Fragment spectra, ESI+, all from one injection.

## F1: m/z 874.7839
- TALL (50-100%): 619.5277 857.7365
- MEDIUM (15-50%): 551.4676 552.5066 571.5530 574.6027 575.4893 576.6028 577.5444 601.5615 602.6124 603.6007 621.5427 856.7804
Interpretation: Ion formula probably C55H104NO6+. Retention time: 69.2 min.

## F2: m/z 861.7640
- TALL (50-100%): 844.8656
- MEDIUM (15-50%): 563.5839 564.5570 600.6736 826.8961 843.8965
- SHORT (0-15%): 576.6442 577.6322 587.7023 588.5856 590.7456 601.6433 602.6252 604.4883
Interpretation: Ion formula probably C53H101N2O6+. This ion alone may not settle the call. Retention time: 69.2 min.

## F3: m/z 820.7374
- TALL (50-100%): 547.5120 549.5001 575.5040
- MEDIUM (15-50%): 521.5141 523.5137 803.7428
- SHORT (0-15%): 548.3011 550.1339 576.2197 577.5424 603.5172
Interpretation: Composition C51H98NO6+; not identified further. Retention time: 69.3 min.

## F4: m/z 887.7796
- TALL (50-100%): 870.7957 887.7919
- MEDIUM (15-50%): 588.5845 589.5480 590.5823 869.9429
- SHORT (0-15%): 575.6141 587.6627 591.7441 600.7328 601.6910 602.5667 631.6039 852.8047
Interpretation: Ion formula probably C55H103N2O6+. This ion alone may not settle the call. Retention time: 69.3 min.

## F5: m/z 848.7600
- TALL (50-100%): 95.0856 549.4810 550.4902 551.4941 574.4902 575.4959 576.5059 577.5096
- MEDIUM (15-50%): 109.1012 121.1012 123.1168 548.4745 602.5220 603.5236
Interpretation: Ion formula probably C53H100NO6+. The selected precursor is its M+2 isotope peak. Retention time: 69.4 min.

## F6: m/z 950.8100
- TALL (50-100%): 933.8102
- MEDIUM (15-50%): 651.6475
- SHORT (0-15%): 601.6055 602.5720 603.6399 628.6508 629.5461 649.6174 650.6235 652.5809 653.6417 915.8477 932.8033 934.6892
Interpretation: Ion formula probably C59H109NNaO6+. This ion alone may not settle the call. Retention time: 69.5 min.

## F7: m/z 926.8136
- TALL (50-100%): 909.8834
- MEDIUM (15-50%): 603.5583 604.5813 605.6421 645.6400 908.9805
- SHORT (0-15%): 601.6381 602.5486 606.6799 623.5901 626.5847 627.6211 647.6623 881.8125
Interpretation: Ion formula probably C59H108NO6+. Retention time: 69.5 min.

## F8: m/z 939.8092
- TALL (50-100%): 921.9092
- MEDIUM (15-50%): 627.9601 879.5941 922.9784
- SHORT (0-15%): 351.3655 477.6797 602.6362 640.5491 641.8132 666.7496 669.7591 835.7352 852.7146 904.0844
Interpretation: Ion formula probably C59H107N2O6+. This ion alone may not settle the call. Retention time: 69.5 min.

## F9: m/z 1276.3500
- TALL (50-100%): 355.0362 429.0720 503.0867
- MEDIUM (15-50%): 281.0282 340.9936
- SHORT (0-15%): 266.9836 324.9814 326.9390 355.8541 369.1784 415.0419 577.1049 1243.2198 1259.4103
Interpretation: Reads as siloxane background ion. A better scan would help confirm this. Retention time: 69.6 min.

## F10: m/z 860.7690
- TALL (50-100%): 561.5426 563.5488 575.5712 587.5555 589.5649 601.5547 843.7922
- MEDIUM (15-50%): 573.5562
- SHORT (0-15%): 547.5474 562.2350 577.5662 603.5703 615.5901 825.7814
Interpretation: Ion formula probably C54H102NO6+. Retention time: 69.7 min.

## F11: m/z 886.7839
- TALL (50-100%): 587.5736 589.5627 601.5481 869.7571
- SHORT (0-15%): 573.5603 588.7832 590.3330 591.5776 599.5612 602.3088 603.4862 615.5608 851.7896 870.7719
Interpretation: Mass differences fit NH3 to 869.7571. Ion formula probably C56H104NO6+. Retention time: 69.8 min.

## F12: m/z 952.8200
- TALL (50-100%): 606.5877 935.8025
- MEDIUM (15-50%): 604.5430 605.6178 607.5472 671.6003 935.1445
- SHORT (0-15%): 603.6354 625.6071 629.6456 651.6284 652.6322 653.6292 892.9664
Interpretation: Ion formula probably C61H108NO6+. The selected precursor is its M+2 isotope peak. Retention time: 69.8 min.

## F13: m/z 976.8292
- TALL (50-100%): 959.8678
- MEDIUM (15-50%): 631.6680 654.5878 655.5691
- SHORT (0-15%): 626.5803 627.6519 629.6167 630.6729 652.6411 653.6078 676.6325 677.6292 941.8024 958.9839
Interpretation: Ion formula probably C63H110NO6+. Much of the strong signal is not assigned to this ion. Retention time: 69.9 min.

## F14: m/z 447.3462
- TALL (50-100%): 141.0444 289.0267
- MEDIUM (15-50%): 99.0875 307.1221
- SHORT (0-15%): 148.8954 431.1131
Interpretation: Ion formula probably C28H47O4+. A better scan would help confirm this. Much of the strong signal is not assigned to this ion. Retention time: 69.9 min.

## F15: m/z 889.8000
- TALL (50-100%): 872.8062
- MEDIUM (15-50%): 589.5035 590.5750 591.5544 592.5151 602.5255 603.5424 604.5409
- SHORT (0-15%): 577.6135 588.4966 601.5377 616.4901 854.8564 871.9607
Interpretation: Ion formula probably C56H106NO6+. The selected precursor is its M+1 isotope peak. Retention time: 70.0 min.

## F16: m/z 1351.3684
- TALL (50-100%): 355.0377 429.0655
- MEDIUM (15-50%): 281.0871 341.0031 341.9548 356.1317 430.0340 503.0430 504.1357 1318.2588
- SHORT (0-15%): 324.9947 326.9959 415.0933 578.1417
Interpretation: Reads as siloxane background ion. A better scan would help confirm this. Retention time: 70.0 min.

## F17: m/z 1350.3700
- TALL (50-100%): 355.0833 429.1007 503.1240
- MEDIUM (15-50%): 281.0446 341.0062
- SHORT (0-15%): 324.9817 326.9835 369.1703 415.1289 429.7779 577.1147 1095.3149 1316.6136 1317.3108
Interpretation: Reads as siloxane background ion. A better scan would help confirm this. Retention time: 70.0 min.

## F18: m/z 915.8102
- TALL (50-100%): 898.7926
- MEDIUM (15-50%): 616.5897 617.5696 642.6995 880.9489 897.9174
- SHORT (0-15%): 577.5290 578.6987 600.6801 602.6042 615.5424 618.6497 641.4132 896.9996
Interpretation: Ion formula probably C57H107N2O6+. This ion alone may not settle the call. Retention time: 70.1 min.

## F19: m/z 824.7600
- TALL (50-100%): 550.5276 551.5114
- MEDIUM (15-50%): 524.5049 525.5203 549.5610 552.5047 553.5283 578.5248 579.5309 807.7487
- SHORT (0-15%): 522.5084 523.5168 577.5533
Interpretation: Ion formula probably C51H100NO6+. The selected precursor is its M+2 isotope peak. Retention time: 70.2 min.

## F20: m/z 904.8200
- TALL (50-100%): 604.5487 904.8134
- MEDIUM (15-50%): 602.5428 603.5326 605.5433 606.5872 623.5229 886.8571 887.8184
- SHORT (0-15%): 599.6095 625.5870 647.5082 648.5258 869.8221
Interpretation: Ion formula probably C57H108NO6+. The selected precursor is its M+2 isotope peak. Retention time: 70.2 min.

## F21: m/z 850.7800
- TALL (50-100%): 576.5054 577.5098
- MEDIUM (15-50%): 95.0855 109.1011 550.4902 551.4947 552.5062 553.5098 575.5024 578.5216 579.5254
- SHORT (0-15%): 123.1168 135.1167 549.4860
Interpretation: Ion formula probably C53H102NO6+. The selected precursor is its M+2 isotope peak. Retention time: 70.2 min.

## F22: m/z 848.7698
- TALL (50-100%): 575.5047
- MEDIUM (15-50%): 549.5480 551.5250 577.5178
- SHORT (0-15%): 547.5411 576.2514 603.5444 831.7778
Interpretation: Composition C53H102NO6+; not identified further. Likely class: Glycerolipids. A better scan would help confirm this. Retention time: 70.3 min.

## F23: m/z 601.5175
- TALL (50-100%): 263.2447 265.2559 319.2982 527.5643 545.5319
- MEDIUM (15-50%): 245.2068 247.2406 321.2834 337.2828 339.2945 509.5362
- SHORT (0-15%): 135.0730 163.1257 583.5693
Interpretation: Ion formula probably C39H69O4+. Retention time: 70.3 min.

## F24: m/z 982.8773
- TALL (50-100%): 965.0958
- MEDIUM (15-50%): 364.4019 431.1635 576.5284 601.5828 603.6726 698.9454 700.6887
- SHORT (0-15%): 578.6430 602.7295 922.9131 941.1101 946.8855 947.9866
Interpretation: Ion formula probably C63H116NO6+. Retention time: 70.4 min.

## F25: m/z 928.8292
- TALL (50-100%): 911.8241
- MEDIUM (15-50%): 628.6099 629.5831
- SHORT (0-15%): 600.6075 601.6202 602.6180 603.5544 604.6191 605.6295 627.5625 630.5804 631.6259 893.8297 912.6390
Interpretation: Ion formula probably C59H110NO6+. Retention time: 70.4 min.

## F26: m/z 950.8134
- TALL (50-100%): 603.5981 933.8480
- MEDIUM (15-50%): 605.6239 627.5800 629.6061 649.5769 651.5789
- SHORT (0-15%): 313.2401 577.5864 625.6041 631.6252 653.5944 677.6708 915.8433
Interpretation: Ion formula probably C61H108NO6+. Retention time: 70.4 min.

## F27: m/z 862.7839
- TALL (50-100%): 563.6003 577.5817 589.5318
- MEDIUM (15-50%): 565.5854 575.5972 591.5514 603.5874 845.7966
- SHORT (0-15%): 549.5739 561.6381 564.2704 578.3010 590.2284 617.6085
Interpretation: Ion formula probably C54H104NO6+. A better scan would help confirm this. Retention time: 70.4 min.

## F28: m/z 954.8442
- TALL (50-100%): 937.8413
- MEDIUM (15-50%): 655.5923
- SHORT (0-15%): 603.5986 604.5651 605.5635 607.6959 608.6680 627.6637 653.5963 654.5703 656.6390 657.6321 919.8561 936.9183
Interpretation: Ion formula probably C61H112NO6+. Retention time: 70.6 min.

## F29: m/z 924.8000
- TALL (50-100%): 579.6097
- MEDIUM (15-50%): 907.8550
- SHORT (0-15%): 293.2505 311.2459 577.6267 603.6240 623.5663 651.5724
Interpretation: Ion formula probably C59H106NO6+. Retention time: 70.7 min.

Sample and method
Sample origin: Mus musculus
MS platform: LTQ Orbitrap Velos
Preparation in this study: MPLEx chloroform/methanol extraction of homogenized lung; lipid (organic) phase analyzed by LC-MS/MS on LTQ Orbitrap Velos, positive mode.
Study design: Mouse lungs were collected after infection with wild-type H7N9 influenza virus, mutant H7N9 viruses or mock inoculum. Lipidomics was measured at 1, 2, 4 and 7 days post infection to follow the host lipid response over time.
Sample: method: lipidomics LC-MS/MS positive mode, LTQ Orbitrap Velos; time: 7 days; material: lung
Study: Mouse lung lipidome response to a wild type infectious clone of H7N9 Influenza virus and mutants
Tags: omics, lipidomics, H7N9
